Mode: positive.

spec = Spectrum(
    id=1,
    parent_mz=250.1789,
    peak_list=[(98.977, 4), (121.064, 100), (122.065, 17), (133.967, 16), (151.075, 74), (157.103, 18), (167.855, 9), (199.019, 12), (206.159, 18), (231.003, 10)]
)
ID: Ion formula probably C15H24NO2+. tR 3.1 min.
Fragment ions: 121.064 = C8H9O+; 151.075 = C9H11O2+ loss of C6H13N

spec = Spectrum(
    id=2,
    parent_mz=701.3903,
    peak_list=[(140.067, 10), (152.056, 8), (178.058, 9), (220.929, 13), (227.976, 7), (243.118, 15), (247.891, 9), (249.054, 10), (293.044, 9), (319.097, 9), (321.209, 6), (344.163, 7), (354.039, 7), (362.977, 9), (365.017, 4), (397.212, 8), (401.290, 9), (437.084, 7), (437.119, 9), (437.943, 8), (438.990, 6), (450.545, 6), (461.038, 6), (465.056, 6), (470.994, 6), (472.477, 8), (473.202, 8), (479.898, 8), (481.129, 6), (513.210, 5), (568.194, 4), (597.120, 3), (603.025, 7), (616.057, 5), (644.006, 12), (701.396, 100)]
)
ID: Ion formula probably C30H62NaO16+. Another ion of the same compound would help confirm this. tR 3.4 min.

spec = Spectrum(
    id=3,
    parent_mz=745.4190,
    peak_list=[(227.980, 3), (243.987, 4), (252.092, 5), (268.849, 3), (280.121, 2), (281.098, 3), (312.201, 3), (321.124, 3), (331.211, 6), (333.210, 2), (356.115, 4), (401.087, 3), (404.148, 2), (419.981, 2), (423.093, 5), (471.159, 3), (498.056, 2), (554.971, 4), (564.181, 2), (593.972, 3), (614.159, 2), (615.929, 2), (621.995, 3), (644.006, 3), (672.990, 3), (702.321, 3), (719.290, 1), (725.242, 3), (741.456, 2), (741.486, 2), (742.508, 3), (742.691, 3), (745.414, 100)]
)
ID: Ion formula probably C32H66NaO17+. Another ion of the same compound would help confirm this. tR 3.4 min.

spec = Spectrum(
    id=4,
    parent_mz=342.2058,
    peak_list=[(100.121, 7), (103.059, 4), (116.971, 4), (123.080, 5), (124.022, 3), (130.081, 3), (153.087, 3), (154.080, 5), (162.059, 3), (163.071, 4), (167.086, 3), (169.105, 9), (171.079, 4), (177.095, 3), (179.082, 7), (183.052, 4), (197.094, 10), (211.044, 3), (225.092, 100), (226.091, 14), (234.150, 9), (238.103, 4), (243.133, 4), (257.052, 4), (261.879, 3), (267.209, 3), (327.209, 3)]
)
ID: Ion formula probably C21H28NO3+. tR 3.5 min.
Fragment ions: 123.080 = C8H11O+; 225.092 = C15H13O2+; 234.150 = C14H20NO2+

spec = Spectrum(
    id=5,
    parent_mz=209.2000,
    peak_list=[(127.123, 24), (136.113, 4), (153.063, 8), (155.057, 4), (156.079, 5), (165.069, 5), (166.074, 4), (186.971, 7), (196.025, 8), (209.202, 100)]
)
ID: By mass alone: 136.113 C9H14N+, 127.123 C7H15N2+. tR 3.6 min.

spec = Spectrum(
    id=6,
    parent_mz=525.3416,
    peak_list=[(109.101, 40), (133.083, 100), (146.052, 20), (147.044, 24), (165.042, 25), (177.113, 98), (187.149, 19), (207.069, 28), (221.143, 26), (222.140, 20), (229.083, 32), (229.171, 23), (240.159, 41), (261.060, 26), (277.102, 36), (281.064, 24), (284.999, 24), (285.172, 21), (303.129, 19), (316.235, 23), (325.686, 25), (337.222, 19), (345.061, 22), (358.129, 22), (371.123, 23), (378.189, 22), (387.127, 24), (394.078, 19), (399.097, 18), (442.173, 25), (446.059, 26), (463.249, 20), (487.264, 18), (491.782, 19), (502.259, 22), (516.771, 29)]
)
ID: Ion formula probably C29H49O8+. This scan alone may not settle the call. Some main peaks are unassigned, so the spectrum may be mixed. tR 3.7 min.

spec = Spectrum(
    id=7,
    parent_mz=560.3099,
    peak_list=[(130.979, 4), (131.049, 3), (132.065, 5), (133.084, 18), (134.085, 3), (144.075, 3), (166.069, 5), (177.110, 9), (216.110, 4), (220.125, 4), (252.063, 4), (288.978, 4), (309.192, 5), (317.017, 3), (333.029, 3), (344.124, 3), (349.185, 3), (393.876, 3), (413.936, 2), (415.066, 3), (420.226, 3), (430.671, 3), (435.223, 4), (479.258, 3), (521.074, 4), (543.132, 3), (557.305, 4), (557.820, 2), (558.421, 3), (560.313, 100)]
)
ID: By mass alone: 144.075 C5H10N3O2+, 132.065 C5H10NO3+. tR 3.8 min.

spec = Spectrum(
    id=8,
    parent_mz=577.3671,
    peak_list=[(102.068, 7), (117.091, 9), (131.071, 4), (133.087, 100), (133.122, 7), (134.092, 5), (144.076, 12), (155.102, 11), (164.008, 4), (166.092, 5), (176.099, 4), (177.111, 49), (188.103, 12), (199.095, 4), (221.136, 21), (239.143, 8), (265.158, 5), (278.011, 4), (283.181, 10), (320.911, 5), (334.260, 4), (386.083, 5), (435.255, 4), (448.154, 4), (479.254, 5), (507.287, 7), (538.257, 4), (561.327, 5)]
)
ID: By mass alone: 144.076 C5H10N3O2+, 133.122 C7H17O2+. tR 3.8 min.

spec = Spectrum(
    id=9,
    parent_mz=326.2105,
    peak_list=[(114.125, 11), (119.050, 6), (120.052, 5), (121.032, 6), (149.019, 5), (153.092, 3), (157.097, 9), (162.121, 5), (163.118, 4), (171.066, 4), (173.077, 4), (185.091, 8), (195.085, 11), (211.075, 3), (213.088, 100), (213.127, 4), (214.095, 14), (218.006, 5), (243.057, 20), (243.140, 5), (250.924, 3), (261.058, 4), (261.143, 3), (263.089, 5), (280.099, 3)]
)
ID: Ion formula probably C21H28NO2+. Some main peaks are unassigned, so the spectrum may be mixed. tR 3.8 min.

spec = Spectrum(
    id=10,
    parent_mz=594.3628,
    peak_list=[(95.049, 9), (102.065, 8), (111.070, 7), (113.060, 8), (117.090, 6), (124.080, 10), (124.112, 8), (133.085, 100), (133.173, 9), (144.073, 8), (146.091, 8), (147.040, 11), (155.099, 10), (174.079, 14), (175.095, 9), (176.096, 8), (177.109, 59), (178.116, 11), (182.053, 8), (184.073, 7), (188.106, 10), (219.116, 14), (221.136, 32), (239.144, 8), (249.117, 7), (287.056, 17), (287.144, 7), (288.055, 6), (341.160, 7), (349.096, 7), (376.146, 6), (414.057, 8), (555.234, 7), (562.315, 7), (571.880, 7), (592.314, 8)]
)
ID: By mass alone: 146.091 C5H12N3O2+, 102.065 C3H8N3O+. tR 4.1 min.

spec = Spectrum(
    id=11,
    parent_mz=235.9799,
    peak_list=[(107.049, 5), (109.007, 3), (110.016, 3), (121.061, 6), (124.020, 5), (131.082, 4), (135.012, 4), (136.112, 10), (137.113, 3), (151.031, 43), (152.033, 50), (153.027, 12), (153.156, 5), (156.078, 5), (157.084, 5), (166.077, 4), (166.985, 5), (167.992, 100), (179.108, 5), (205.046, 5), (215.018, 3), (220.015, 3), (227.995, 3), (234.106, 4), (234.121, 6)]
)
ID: The ion is C8H7NNaO2S2+. Another ion of the same compound would help confirm this. Some main peaks are unassigned, so the spectrum may be mixed. tR 4.3 min.

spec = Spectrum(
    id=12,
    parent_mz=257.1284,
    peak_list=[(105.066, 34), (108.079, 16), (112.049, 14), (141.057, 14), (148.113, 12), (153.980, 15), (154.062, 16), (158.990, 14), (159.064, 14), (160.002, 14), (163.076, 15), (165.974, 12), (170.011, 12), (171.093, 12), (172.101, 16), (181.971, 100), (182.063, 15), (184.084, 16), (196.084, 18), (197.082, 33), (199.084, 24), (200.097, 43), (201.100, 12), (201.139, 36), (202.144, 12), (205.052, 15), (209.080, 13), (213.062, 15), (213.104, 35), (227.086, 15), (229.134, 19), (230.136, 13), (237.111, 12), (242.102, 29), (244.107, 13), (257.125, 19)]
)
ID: Ion formula probably C15H17N2O2+. Some main peaks are unassigned, so the spectrum may be mixed. tR 4.3 min.

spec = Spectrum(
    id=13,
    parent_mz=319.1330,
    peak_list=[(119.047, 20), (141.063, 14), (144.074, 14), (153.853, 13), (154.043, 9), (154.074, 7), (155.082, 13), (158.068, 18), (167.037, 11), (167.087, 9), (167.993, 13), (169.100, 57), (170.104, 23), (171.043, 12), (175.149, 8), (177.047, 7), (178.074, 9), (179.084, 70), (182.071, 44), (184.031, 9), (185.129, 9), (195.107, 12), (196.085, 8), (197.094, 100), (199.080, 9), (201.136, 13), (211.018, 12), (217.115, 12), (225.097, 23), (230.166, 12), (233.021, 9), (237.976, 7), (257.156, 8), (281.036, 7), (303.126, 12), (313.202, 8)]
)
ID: Ion formula probably C21H19O3+. Some main peaks are unassigned, so the spectrum may be mixed. tR 4.4 min.

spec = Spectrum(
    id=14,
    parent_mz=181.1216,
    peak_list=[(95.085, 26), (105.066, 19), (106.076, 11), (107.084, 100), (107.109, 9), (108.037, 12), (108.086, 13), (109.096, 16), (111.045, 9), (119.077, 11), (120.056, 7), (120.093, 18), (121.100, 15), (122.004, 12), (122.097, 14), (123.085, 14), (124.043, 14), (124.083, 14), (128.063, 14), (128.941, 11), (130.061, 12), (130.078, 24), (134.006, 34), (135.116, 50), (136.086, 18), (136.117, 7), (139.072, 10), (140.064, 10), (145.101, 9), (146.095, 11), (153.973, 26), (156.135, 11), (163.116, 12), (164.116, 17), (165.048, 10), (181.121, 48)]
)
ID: Likely formula C11H16O2 ([M+H]+, ion C11H17O2+). Some main peaks are unassigned, so the spectrum may be mixed. tR 4.4 min.

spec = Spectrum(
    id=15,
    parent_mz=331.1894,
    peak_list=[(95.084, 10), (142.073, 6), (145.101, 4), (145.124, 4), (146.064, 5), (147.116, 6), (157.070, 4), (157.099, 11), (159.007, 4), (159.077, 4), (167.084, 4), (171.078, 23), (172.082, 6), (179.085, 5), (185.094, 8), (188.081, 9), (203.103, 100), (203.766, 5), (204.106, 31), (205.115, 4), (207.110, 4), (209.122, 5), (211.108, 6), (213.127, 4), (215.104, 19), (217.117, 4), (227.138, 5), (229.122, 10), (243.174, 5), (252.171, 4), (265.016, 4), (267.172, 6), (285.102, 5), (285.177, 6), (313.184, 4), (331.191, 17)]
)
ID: Likely formula C20H26O4 ([M+H]+, ion C20H27O4+). Some main peaks are unassigned, so the spectrum may be mixed. tR 4.6 min.

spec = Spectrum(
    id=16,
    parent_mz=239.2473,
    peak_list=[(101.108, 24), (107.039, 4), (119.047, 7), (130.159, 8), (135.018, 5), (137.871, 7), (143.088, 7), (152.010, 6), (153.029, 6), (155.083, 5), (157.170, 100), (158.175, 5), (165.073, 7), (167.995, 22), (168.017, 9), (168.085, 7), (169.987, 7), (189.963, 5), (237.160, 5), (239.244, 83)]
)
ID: By mass alone: 157.170 C9H21N2+, 130.159 C8H20N+, 101.108 C5H13N2+. Candidate ion formulas, none certain: C15H31N2+, score 0.08. tR 4.6 min.

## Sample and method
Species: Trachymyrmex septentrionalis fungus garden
Mass spectrometer: maXis
Study design: Fungus garden extracts from Trachymyrmex septentrionalis ant colonies were profiled by LC-MS/MS to test an ion identity networking workflow. The design is observational across colonies, with methanol blanks and a standard mix.
Latitude and longitude as deposited: 32.88 N, 81.95 W
Material: fungus garden
Extract: dichloromethane-methanol 2:1
Method: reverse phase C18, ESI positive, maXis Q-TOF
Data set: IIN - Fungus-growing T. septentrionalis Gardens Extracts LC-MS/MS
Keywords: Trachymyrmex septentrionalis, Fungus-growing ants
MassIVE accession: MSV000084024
